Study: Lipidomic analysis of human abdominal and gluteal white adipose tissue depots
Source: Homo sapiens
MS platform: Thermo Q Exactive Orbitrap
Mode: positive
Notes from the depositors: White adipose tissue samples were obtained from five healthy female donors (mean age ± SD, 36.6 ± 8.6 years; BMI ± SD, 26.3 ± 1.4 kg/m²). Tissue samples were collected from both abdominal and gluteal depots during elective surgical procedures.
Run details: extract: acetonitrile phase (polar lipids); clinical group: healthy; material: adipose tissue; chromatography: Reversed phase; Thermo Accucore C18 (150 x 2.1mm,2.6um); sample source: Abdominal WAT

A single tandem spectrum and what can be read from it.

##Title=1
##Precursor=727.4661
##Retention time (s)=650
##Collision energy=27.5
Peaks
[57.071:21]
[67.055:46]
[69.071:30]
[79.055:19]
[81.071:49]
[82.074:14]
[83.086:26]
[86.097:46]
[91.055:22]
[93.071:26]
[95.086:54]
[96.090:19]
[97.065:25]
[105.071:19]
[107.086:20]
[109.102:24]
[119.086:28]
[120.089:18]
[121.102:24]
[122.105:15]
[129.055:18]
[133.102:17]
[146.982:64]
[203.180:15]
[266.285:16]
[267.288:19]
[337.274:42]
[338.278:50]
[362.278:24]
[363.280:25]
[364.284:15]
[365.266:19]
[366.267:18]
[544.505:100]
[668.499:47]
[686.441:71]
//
By mass alone: 133.102 C10H13+, 129.055 C6H9O3+, 121.102 C9H13+, 119.086 C9H11+, 109.102 C8H13+, 107.086 C8H11+, 105.071 C8H9+, 97.065 C6H9O+, 95.086 C7H11+, 93.071 C7H9+, 91.055 C7H7+, 86.097 C5H12N+. The spectrum may be mixed.
